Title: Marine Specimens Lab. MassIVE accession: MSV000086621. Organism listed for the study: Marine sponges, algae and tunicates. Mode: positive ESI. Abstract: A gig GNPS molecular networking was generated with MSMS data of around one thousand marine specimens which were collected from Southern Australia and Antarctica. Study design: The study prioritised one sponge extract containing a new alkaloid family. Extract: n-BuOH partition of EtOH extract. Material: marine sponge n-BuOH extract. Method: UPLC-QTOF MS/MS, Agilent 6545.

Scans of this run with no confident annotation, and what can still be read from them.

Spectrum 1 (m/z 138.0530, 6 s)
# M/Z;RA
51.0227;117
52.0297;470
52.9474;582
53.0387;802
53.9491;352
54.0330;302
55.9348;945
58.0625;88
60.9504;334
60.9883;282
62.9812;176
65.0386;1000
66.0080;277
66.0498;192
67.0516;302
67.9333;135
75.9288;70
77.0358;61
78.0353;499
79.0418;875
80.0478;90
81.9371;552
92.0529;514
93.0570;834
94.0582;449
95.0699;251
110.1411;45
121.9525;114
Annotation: By mass alone: 65.0386 C5H5+, 54.0330 C3H4N+, 53.0387 C4H5+, 51.0227 C4H3+.

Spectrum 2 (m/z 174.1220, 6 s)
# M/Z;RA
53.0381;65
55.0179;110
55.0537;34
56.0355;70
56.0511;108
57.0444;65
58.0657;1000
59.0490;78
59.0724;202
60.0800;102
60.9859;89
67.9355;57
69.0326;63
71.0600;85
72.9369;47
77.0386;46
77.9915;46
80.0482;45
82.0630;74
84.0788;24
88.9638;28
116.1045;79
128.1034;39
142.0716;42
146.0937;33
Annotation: Ion formula probably C7H16N3O2+. (p = 0.83).
Annotated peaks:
53.0381 C4H5+ (loss of C3H11N3O2)
55.0179 C3H3O+ (loss of C4H13N3O)
57.0444 C2H5N2+ (loss of C5H11NO2)
58.0657 C3H8N+ (loss of C4H8N2O2)
59.0490 C3H7O+ (loss of C4H9N3O)
60.0800 C3H10N+ (loss of C4H6N2O2)
69.0326 C4H5O+ (loss of C3H11N3O)
71.0600 C3H7N2+ (loss of C4H9NO2)
77.0386 C6H5+ (loss of CH11N3O2)
80.0482 C5H6N+ (loss of C2H10N2O2)

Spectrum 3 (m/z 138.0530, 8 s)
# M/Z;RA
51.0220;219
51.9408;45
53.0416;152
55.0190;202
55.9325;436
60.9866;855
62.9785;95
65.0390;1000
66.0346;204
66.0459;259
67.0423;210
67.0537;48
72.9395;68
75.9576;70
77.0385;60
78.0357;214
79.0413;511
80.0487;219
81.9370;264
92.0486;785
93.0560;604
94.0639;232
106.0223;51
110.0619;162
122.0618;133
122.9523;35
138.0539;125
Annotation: Precursor loses CO2 to 94.0639, CH2O2 to 92.0486. By mass alone: 77.0385 C6H5+, 66.0346 C4H4N+, 55.0190 C3H3O+.

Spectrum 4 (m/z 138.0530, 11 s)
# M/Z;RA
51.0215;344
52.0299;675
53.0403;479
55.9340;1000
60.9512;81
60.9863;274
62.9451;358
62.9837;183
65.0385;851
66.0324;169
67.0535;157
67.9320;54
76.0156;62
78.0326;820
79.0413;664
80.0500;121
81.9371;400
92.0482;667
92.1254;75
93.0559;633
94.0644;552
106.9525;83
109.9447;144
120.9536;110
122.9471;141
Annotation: Composition C7H8NO2+; not identified further. (p = 1.00).
Annotated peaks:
51.0215 C4H3+ (loss of C3H5NO2)
65.0385 C5H5+ (loss of C2H3NO2)
66.0324 C4H4N+ (loss of C3H4O2)
67.0535 C5H7+ (loss of C2HNO2)
78.0326 C5H4N+ (loss of C2H4O2)
80.0500 C5H6N+ (loss of C2H2O2)
92.0482 C6H6N+ (loss of CH2O2)
94.0644 C6H8N+ (loss of CO2)

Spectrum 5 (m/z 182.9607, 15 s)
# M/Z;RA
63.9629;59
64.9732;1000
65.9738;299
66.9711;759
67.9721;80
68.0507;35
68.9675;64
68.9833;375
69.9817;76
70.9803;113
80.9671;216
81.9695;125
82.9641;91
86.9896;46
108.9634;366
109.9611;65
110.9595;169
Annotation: Likely inorganic or metal-containing ion. (p = 0.80)

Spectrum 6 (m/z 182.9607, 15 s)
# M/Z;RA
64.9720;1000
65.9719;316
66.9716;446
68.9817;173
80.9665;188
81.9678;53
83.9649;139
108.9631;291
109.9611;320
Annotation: Likely inorganic or metal-containing ion. (p = 0.80)

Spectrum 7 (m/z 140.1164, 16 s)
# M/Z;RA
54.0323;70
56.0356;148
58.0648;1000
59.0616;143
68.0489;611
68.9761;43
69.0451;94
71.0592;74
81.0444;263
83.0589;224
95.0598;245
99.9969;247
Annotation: Ion C7H14N3+, likely [M+H]+ of C7H13N3; structure open. A better scan would help confirm this. (p = 0.70).
Annotated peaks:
54.0323 C3H4N+ (loss of C4H10N2)
58.0648 C3H8N+ (loss of C4H6N2)
59.0616 C2H7N2+ (loss of C5H7N)
68.0489 C4H6N+ (loss of C3H8N2)
69.0451 C3H5N2+ (loss of C4H9N)
71.0592 C3H7N2+ (loss of C4H7N)
81.0444 C4H5N2+ (loss of C3H9N)
83.0589 C4H7N2+ (loss of C3H7N)
95.0598 C5H7N2+ (loss of C2H7N)

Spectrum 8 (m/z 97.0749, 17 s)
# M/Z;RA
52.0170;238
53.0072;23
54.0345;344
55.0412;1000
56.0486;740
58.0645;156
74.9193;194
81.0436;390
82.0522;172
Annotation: Ion formula probably C5H9N2+. (p = 0.87).
Annotated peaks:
52.0170 C3H2N+ (loss of C2H7N)
54.0345 C3H4N+ (loss of C2H5N)
56.0486 C3H6N+ (loss of C2H3N)
58.0645 C3H8N+ (loss of C2HN)
81.0436 C4H5N2+ (loss of CH4)

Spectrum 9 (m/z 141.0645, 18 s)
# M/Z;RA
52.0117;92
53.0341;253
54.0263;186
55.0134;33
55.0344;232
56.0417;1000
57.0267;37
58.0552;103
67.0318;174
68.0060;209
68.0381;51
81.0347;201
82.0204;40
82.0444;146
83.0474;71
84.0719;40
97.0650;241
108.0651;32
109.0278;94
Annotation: Composition C6H9N2O2+; not identified further. A better scan would help confirm this. Much of the strong signal is not assigned to this ion.

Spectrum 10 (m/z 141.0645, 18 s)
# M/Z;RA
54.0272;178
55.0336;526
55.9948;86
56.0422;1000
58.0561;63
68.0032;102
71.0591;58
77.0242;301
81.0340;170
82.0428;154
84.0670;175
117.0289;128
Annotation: Composition C6H9N2O2+; not identified further. A better scan would help confirm this. Much of the strong signal is not assigned to this ion.

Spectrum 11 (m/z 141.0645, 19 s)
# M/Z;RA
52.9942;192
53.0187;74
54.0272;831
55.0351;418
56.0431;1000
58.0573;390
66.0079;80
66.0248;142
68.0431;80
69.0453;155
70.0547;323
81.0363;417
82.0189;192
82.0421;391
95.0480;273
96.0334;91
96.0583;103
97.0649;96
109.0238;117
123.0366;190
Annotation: Composition C6H9N2O2+; not identified further. A better scan would help confirm this. Much of the strong signal is not assigned to this ion.

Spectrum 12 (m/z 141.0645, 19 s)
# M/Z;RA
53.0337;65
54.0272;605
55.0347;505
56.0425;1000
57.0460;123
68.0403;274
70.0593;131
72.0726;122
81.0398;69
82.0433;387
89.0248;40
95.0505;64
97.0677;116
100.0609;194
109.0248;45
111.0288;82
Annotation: Composition C6H9N2O2+; not identified further. A better scan would help confirm this. Much of the strong signal is not assigned to this ion.

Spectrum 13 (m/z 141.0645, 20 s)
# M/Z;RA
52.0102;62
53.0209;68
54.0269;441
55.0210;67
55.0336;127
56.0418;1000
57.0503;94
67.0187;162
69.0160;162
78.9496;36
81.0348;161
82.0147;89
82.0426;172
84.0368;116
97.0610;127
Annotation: Ion formula probably C6H9N2O2+. A better scan would help confirm this. Much of the strong signal is not assigned to this ion.

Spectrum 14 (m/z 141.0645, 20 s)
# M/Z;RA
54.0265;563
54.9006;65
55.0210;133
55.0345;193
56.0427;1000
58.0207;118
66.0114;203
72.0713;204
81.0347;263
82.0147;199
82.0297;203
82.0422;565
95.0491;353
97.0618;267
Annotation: Ion formula probably C6H9N2O2+. A better scan would help confirm this. Much of the strong signal is not assigned to this ion.

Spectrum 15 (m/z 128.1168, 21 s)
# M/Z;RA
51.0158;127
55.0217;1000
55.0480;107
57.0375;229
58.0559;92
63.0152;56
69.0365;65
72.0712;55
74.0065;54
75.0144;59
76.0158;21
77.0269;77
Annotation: Ion formula probably C6H14N3+. A better scan would help confirm this. Much of the strong signal is not assigned to this ion.

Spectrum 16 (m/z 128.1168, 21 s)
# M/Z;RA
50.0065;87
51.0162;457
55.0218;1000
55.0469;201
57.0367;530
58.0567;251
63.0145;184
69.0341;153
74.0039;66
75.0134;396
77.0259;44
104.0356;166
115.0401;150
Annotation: Ion formula probably C6H14N3+. A better scan would help confirm this. Much of the strong signal is not assigned to this ion.

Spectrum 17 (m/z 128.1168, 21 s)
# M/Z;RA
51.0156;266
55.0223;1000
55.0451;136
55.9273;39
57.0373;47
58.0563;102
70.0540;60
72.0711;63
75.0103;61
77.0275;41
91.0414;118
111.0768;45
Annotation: Ion formula probably C6H14N3+. A better scan would help confirm this. Much of the strong signal is not assigned to this ion.

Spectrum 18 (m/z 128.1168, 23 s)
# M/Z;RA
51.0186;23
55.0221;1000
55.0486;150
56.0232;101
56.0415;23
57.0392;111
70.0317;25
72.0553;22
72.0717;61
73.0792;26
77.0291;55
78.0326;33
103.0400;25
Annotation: Ion formula probably C6H14N3+. A better scan would help confirm this. Much of the strong signal is not assigned to this ion.

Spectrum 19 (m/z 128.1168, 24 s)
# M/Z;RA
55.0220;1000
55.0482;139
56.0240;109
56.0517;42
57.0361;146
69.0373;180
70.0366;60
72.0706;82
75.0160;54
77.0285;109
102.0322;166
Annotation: Ion formula probably C6H14N3+. A better scan would help confirm this. Much of the strong signal is not assigned to this ion.
